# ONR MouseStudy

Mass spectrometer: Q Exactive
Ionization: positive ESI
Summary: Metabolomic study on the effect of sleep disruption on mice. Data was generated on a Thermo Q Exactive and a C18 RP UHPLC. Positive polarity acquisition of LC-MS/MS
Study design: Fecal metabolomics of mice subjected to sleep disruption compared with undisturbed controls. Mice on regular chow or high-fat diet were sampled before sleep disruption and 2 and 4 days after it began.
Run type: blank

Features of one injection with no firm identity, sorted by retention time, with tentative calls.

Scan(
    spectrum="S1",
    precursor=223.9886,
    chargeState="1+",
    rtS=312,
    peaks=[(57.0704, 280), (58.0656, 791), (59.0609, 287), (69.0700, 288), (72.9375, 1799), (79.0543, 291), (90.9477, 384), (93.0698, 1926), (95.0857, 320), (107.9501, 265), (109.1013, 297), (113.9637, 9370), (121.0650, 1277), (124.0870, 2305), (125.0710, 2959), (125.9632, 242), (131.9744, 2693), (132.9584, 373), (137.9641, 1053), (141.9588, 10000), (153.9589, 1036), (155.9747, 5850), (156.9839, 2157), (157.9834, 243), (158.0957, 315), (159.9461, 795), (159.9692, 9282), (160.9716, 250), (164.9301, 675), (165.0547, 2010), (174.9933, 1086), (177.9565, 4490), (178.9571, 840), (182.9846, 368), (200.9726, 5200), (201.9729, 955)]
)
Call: Reads as inorganic or metal-containing ion. Estimated probability 0.80.

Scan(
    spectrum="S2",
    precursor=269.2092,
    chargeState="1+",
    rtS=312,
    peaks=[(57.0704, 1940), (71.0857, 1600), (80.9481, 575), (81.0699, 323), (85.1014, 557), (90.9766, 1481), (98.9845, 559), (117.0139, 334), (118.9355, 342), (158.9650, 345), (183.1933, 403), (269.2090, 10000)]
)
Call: By mass alone: 85.1014 C6H13+, 81.0699 C6H9+, 71.0857 C5H11+, 57.0704 C4H9+.

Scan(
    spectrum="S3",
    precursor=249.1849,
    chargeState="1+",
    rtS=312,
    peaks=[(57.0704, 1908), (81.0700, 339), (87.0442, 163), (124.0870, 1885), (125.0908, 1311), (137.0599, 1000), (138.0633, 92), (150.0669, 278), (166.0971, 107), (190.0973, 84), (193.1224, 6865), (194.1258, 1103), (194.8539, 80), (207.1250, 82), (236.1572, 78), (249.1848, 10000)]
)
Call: [M+H]+ of C16H24O2, probably 3',5'-Bis(tert-butyl)-4'-hydroxyacetophenone, CC(=O)c1cc(C(C)(C)C)c(O)c(C(C)(C)C)c1. Estimated probability 0.71.
Chance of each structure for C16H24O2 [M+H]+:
  3',5'-Bis(tert-butyl)-4'-hydroxyacetophenone, CC(=O)c1cc(C(C)(C)C)c(O)c(C(C)(C)C)c1, p=0.71
  methyl 3,5-ditert-butylbenzoate, COC(=O)c1cc(C(C)(C)C)cc(C(C)(C)C)c1, p=0.06
  3,5-ditert-butyl-2-methoxybenzaldehyde, COc1c(C=O)cc(C(C)(C)C)cc1C(C)(C)C, p=0.04
  something else, p=0.19
Peak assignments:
  57.0704 C4H9+ (piece *C(C)(C)C)
  81.0700 C6H9+
  137.0599 C8H9O2+
  193.1224 C12H17O2+ (piece *c1cc(C(C)=O)cc(C(C)(C)C)c1O)
  249.1848 C16H25O2+ precursor

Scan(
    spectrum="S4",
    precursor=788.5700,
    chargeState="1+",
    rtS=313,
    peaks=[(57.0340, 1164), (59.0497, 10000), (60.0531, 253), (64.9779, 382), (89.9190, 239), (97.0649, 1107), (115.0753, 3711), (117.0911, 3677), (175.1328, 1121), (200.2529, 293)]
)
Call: Ion formula probably C39H82NO14+. Estimated probability 0.66.
Peak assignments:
  57.0340 C3H5O+
  59.0497 C3H7O+
  97.0649 C6H9O+
  115.0753 C6H11O2+
  117.0911 C6H13O2+
  175.1328 C9H19O3+

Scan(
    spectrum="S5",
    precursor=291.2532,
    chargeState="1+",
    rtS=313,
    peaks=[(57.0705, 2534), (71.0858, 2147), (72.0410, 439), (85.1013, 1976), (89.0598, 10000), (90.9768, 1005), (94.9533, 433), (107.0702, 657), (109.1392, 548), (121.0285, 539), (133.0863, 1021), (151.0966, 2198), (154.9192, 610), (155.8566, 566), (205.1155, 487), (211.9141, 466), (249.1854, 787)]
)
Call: [M+H]+ of C16H34O4; probably 2-[2-(2-decoxyethoxy)ethoxy]ethanol, CCCCCCCCCCOCCOCCOCCO or a near isomer. Estimated probability 0.72.
Chance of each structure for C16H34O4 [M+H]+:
  2-[2-(2-decoxyethoxy)ethoxy]ethanol, CCCCCCCCCCOCCOCCOCCO, p=0.72
  something else, p=0.28
Peak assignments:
  57.0705 C4H9+
  71.0858 C5H11+
  85.1013 C6H13+
  107.0702 C4H11O3+
  151.0966 C6H15O4+

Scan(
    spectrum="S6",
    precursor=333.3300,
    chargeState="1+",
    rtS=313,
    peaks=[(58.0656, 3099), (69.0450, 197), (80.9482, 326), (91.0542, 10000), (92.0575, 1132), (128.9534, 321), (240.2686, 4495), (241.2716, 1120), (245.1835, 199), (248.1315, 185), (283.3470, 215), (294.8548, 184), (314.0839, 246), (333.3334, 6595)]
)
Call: By mass alone: 91.0542 C7H7+, 58.0656 C3H8N+. Commonly read as 91.0542 (benzyl or tropylium), though other structures fit.

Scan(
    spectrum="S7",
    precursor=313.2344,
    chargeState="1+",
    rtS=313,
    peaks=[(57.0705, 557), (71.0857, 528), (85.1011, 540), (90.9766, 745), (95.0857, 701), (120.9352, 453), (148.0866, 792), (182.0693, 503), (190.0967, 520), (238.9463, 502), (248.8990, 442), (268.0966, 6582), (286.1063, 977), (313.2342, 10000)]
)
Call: The ion is C16H34NaO4+. Another ion of the same compound would help confirm this.

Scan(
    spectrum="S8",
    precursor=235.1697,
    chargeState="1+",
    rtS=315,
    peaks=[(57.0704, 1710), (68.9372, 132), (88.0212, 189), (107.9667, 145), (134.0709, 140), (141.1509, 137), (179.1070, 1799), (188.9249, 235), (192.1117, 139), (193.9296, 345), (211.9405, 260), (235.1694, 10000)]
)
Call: Tentatively 3,5-Ditert-butyl-4-hydroxybenzaldehyde, CC(C)(C)c1cc(C=O)cc(C(C)(C)C)c1O (C15H22O2, [M+H]+). This scan alone may not settle the call. Estimated probability 0.65.
Chance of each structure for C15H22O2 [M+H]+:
  3,5-Ditert-butyl-4-hydroxybenzaldehyde, CC(C)(C)c1cc(C=O)cc(C(C)(C)C)c1O, p=0.65
  3,5-Di-tert-butylsalicylaldehyde, CC(C)(C)c1cc(C=O)c(O)c(C(C)(C)C)c1, p=0.17
  3,5-Di-tert-butylbenzoic acid, CC(C)(C)c1cc(C(=O)O)cc(C(C)(C)C)c1, p=0.03
  something else, p=0.15
Peak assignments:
  57.0704 C4H9+
  179.1070 C11H15O2+ (C4H8 lost)
  235.1694 C15H23O2+ precursor

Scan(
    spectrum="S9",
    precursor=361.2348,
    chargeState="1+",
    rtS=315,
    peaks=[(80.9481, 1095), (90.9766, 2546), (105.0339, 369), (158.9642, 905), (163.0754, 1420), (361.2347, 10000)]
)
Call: Ion formula probably C20H34NaO4+. This scan alone may not settle the call.

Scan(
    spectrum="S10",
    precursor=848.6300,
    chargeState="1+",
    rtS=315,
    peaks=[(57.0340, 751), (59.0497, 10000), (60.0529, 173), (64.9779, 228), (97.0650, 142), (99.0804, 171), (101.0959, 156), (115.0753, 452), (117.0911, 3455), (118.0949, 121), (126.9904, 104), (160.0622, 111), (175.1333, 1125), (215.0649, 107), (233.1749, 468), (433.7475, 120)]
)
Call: [M+NH4]+ of C42H86O15, probably CC(O)COC(C)COC(C)COC(C)COC(C)COC(C)COC(C)COC(C)COC(C)COC(C)COC(C)COC(C)COC(C)COC(C)CO. Estimated probability 0.77.
Chance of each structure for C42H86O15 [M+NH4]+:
  CC(O)COC(C)COC(C)COC(C)COC(C)COC(C)COC(C)COC(C)COC(C)COC(C)COC(C)COC(C)COC(C)COC(C)CO, p=0.77
  something else, p=0.23
Peak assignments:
  57.0340 C3H5O+
  59.0497 C3H7O+
  115.0753 C6H11O2+
  117.0911 C6H13O2+
  175.1333 C9H19O3+
  233.1749 C12H25O4+

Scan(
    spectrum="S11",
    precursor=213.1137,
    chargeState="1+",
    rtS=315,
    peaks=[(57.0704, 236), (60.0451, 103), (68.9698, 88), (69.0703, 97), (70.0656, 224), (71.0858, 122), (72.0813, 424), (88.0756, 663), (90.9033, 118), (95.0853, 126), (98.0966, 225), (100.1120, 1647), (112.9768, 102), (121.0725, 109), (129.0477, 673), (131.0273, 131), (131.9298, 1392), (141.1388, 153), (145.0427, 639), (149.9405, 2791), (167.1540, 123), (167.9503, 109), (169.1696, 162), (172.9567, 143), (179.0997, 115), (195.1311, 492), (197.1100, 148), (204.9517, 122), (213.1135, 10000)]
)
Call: Ion formula probably C12H13N4+. Another ion of the same compound would help confirm this.

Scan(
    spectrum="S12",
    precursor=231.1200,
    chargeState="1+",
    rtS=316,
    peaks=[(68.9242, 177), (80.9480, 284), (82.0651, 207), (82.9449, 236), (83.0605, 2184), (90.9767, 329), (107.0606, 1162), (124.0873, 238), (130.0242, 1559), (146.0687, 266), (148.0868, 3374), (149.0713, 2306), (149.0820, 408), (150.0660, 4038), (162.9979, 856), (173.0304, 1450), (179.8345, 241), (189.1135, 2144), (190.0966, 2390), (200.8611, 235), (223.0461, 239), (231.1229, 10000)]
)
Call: By mass alone: 107.0606 C6H7N2+, 83.0605 C4H7N2+, 82.0651 C5H8N+.

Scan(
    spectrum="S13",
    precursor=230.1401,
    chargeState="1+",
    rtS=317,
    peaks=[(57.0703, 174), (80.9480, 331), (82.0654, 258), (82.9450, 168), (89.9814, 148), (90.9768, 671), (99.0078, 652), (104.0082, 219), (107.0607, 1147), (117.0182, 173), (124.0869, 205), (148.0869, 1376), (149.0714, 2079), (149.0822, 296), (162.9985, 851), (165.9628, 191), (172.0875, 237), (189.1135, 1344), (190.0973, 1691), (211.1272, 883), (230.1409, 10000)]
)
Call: Ion formula probably C12H16N5+.

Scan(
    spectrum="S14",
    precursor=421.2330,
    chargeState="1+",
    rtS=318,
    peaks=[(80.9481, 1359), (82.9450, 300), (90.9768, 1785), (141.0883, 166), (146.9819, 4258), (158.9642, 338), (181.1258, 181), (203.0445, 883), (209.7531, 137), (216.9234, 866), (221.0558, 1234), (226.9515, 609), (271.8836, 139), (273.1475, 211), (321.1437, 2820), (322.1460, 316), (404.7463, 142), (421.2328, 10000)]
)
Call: [M+Na]+ of C18H39O7P, probably Tri(butoxyethyl)phosphate, CCCCOCCOP(=O)(OCCOCCCC)OCCOCCCC. Estimated probability 0.87.
Chance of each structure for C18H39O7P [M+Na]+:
  Tri(butoxyethyl)phosphate, CCCCOCCOP(=O)(OCCOCCCC)OCCOCCCC, p=0.87
  something else, p=0.13
Peak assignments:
  146.9819 C2H5NaO4P+
  203.0445 C6H13NaO4P+
  221.0558 C6H15NaO5P+
  321.1437 C12H27NaO6P+
  421.2328 C18H39NaO7P+ precursor

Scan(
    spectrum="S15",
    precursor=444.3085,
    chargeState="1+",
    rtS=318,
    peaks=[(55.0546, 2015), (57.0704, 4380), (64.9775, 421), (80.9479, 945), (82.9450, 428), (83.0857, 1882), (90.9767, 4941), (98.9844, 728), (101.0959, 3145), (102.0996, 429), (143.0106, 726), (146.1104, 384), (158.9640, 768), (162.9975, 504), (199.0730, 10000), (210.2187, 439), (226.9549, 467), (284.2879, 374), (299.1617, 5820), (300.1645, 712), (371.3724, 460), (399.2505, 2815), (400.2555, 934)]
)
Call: C20H47NO7P+; most likely C20H43O7P as [M+NH4]+. No structure assigned. Estimated probability 0.85.
Peak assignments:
  55.0546 C4H7+
  57.0704 C4H9+
  83.0857 C6H11+
  98.9844 H4O4P+
  101.0959 C6H13O+
  143.0106 C2H8O5P+
  199.0730 C6H16O5P+
  299.1617 C12H28O6P+
  399.2505 C18H40O7P+ (C2H7N lost)

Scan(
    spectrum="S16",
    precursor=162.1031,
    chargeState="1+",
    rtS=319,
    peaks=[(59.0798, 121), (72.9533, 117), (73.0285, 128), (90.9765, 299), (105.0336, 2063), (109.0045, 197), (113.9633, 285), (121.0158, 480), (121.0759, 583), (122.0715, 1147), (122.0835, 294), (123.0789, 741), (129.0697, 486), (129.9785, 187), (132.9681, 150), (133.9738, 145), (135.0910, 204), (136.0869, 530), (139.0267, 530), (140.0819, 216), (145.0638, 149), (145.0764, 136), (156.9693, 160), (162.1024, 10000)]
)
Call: Ion formula probably C9H12N3+. This spectrum alone may not be enough to confirm it.
